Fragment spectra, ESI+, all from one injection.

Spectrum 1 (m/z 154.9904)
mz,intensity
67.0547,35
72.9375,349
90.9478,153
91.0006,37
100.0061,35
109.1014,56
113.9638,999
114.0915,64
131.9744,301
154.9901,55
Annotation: Reads as inorganic or metal-containing ion. tR 9.7 min.

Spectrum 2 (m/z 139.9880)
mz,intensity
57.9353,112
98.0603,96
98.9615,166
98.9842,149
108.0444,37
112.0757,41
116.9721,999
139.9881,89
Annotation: Reads as inorganic or metal-containing ion. tR 9.8 min.

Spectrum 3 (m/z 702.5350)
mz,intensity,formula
87.0442,104,C4H7O2+
89.0599,999,C4H9O2+
133.0862,751,C6H13O3+
177.1122,208,C8H17O4+
503.3063,83,C22H47O12+ (C13H29N lost)
Annotation: Best ion formula, uncertain: C35H76NO12+. tR 9.8 min.
Candidates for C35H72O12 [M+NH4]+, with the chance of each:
  CCCCCCCCCCCCCOCCOCCOCCOCCOCCOCCOCCOCCOCCOCCOCCO: 0.41
  other: 0.59

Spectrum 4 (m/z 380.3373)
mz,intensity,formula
57.0704,281,C4H9+
69.0703,43,C5H9+
71.0494,36,
71.0859,280,C5H11+
83.0857,66,C6H11+
85.0649,33,
85.1014,207,C6H13+
87.0443,83,C4H7O2+
89.0599,999,
97.1013,40,
99.0803,162,C6H11O+
107.0708,62,C4H11O3+
109.1012,32,
131.0706,54,C6H11O3+
133.0861,401,
149.0235,208,
150.0268,110,
151.0971,85,C6H15O4+
177.1124,96,
195.1231,627,C8H19O5+ (C12H27N lost)
257.2490,41,
363.3105,330,C20H43O5+ (NH3 lost)
Annotation: Likely 3,6,9,12-Tetraoxatetracosan-1-ol, CCCCCCCCCCCCOCCOCCOCCOCCO or a close isomer (C20H42O5, [M+NH4]+). tR 9.8 min.
Candidates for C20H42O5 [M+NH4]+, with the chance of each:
  3,6,9,12-Tetraoxatetracosan-1-ol, CCCCCCCCCCCCOCCOCCOCCOCCO: 0.74
  2-[2-[2-[2-(3-methylundecoxy)ethoxy]ethoxy]ethoxy]ethanol, CCCCCCCCC(C)CCOCCOCCOCCOCCO: 0.03
  other: 0.23

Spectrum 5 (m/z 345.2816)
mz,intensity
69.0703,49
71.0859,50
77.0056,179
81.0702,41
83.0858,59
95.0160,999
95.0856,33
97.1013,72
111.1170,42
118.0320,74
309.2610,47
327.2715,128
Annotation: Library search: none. Ranked ion formulas (unconfirmed): C20H41O2S+ (88% of fragment height). The first would be C20H40O2S as [M+H]+. Assuming C20H41O2S+: assigned ions: 327.2715 C20H39OS+, 309.2610 C20H37S+, 111.1170 C8H15+, 97.1013 C7H13+, 95.0160 C2H7O2S+, 83.0858 C6H11+, 81.0702 C6H9+, 77.0056 C2H5OS+, 71.0859 C5H11+, 69.0703 C5H9+. Neutral losses: H2O to 327.2715. tR 9.8 min.

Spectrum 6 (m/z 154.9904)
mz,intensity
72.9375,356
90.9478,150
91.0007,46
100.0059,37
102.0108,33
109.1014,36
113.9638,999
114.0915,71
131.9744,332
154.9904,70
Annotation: Reads as inorganic or metal-containing ion. tR 9.8 min.

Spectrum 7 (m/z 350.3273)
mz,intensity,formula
57.0704,50,C4H9+
71.0859,43,C5H11+
85.1013,31,
89.0599,728,
107.0704,46,C4H11O3+
133.0861,116,
151.0968,999,C6H15O4+ (C13H29N lost)
Annotation: Tentatively 2-[2-(2-tridecoxyethoxy)ethoxy]ethanol, CCCCCCCCCCCCCOCCOCCOCCO or a related isomer (C19H40O4, [M+NH4]+). tR 9.9 min.
Candidates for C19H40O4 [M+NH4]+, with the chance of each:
  2-[2-(2-tridecoxyethoxy)ethoxy]ethanol, CCCCCCCCCCCCCOCCOCCOCCO: 0.57
  2-[2-[2-(11-methyldodecoxy)ethoxy]ethoxy]ethanol, CC(C)CCCCCCCCCCOCCOCCOCCO: 0.07
  other: 0.36

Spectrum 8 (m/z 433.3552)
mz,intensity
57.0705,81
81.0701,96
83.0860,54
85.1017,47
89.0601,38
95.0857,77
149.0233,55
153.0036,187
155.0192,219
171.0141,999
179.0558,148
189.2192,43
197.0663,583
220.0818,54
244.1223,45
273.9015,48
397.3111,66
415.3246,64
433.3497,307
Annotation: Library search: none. No formula scored well. By mass alone: 95.0857 C7H11+, 83.0860 C6H11+, 81.0701 C6H9+, 57.0705 C4H9+. tR 9.9 min.

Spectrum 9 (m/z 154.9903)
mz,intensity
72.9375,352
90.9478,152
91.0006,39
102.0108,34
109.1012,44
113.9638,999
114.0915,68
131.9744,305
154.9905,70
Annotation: Reads as inorganic or metal-containing ion. tR 9.9 min.

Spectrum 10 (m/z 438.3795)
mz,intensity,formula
57.0705,89,C4H9+
71.0860,81,C5H11+
85.1013,37,
89.0599,999,
133.0861,707,
149.0237,37,
151.0968,54,C6H15O4+
177.1125,87,
195.1231,50,C8H19O5+
239.1493,826,C10H23O6+ (C13H29N lost)
421.3551,61,C23H49O6+ (NH3 lost)
Annotation: Ion C23H52NO6+, likely [M+NH4]+ of C23H48O6; structure open. tR 9.9 min.
Candidates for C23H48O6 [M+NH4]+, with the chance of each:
  2-[2-[2-[2-(2-tridecoxyethoxy)ethoxy]ethoxy]ethoxy]ethanol, CCCCCCCCCCCCCOCCOCCOCCOCCOCCO: 0.13
  CCCCCCCCCCCC(C)OCCOCCOCCOCCOCCO (in silico): 0.08
  CCCCCCCC(CCCCC)OCCOCCOCCOCCOCCO: 0.03
  other: 0.76

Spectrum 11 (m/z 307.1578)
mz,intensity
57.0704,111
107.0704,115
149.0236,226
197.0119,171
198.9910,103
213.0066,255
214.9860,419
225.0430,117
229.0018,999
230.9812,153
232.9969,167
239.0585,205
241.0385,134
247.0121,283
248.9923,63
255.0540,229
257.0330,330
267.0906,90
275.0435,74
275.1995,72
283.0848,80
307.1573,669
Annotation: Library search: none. No formula scored well. By mass alone: 107.0704 C4H11O3+, 57.0704 C4H9+. tR 10.0 min.

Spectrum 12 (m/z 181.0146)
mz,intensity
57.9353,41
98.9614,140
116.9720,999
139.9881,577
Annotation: Reads as inorganic or metal-containing ion. tR 10.0 min.

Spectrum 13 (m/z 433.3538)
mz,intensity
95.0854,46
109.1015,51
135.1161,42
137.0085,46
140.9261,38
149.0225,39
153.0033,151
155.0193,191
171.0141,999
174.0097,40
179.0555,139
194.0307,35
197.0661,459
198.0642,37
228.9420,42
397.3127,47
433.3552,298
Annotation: Best ion formula, uncertain: C24H49O6+. A better scan would help confirm this. Much of the strong signal is not assigned to this ion. tR 10.0 min.

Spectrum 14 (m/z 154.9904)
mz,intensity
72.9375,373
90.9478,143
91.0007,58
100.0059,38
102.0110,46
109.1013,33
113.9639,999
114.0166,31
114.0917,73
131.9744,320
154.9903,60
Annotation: Reads as inorganic or metal-containing ion. tR 10.0 min.

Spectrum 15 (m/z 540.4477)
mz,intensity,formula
89.0599,999,
133.0861,696,
177.1123,151,
239.1496,35,
283.1761,33,
327.2019,520,C14H31O8+
Annotation: Tentatively CCCCCCCCCCCCCCOCCOCCOCCOCCOCCOCCOCCO or a related isomer (C28H58O8, [M+NH4]+). tR 10.0 min.
Candidates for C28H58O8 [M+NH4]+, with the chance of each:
  CCCCCCCCCCCCCCOCCOCCOCCOCCOCCOCCOCCO: 0.61
  other: 0.39

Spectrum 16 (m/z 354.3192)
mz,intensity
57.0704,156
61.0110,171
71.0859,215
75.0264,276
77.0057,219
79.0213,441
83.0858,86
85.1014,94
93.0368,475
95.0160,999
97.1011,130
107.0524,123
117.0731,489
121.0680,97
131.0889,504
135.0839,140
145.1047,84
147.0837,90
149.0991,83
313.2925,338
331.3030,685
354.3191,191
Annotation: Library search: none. No formula scored well. By mass alone: 97.1011 C7H13+, 85.1014 C6H13+, 83.0858 C6H11+, 71.0859 C5H11+, 57.0704 C4H9+. tR 10.1 min.

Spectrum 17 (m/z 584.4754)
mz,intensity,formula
57.0704,90,C4H9+
71.0861,112,C5H11+
73.0652,39,
85.1013,88,C6H13+
89.0599,999,C4H9O2+
133.0862,663,C6H13O3+
169.0841,34,
177.1123,170,C8H17O4+
283.1761,37,
316.0019,32,
319.0248,33,
371.2287,229,C16H35O9+
Annotation: Tentatively CCCCCCCCCCCCCCOCCOCCOCCOCCOCCOCCOCCOCCO or a related isomer (C30H62O9, [M+NH4]+). tR 10.1 min.
Candidates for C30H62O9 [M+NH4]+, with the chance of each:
  CCCCCCCCCCCCCCOCCOCCOCCOCCOCCOCCOCCOCCO: 0.62
  other: 0.38

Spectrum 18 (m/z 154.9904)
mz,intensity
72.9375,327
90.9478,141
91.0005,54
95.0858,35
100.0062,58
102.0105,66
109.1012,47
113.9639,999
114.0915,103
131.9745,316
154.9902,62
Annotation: Reads as inorganic or metal-containing ion. tR 10.1 min.

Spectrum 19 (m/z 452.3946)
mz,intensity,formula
57.0704,165,C4H9+
69.0704,62,C5H9+
71.0860,238,C5H11+
85.1015,95,C6H13+
89.0599,999,
97.1018,38,
133.0862,642,
149.0239,160,
151.0967,68,C6H15O4+
177.1126,101,
239.1494,708,C10H23O6+
327.0765,35,
411.2916,51,
435.3706,152,C24H51O6+ (NH3 lost)
Annotation: Likely CCCCCCCCCCCCCCOCCOCCOCCOCCOCCO or a close isomer (C24H50O6, [M+NH4]+). tR 10.1 min.
Candidates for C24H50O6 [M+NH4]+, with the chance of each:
  CCCCCCCCCCCCCCOCCOCCOCCOCCOCCO: 0.73
  other: 0.27

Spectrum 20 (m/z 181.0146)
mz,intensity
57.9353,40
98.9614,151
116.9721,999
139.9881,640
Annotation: Reads as inorganic or metal-containing ion. tR 10.2 min.

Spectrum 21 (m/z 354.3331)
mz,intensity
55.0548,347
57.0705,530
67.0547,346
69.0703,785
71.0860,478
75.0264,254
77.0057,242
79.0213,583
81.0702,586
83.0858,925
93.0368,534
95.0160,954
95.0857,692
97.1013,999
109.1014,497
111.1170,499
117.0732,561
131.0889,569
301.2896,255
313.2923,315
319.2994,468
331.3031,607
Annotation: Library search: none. No formula scored well. By mass alone: 111.1170 C8H15+, 109.1014 C8H13+, 97.1013 C7H13+, 95.0857 C7H11+, 83.0858 C6H11+, 81.0702 C6H9+, 71.0860 C5H11+, 69.0703 C5H9+, 67.0547 C5H7+, 57.0705 C4H9+, 55.0548 C4H7+. tR 10.2 min.

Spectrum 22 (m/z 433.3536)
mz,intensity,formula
57.0340,232,C3H5O+
57.0704,197,C4H9+
69.0704,51,C5H9+
71.0859,162,C5H11+
75.0444,223,C3H7O2+
81.0699,121,C6H9+
83.0858,106,C6H11+
85.1014,113,C6H13+
95.0858,172,C7H11+
97.1012,89,C7H13+
107.0492,64,C7H7O+
109.1015,82,C8H13+
131.0706,113,C6H11O3+
153.0038,158,
155.0194,184,
171.0142,999,
179.0550,137,C6H11O6+
197.0662,469,
267.2679,78,C18H35O+ (C6H14O5 lost)
341.3049,361,C21H41O3+ (C3H8O3 lost)
415.3406,164,C24H47O5+ (H2O lost)
433.3588,287,
Annotation: Best ion formula, uncertain: C24H49O6+. tR 10.2 min.
Candidates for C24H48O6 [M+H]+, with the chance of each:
  3-(2,3-Dihydroxypropoxy)-2-hydroxypropyl stearate, CCCCCCCCCCCCCCCCCC(=O)OCC(O)COCC(O)CO: 0.34
  CCCCCCCCCCCCCCCCCC(=O)OC(CO)COCC(O)CO: 0.09
  [2-(2,3-dihydroxypropoxy)-3-hydroxypropyl] octadecanoate, CCCCCCCCCCCCCCCCCC(=O)OCC(CO)OCC(O)CO: 0.06
  CC(C)CCCCCCCCCCCCCCC(=O)OCC(O)COCC(O)CO: 0.04
  other: 0.47

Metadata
Source: Mus musculus
Mass spectrometer: Q Exactive
Study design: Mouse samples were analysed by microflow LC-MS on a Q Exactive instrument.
Preparation in this study: Microflow LC on a Q Exactive.
Sample metadata: method: microflow LC, Q Exactive
Project: 07192021 samples QE data
Tags: mouse
Repository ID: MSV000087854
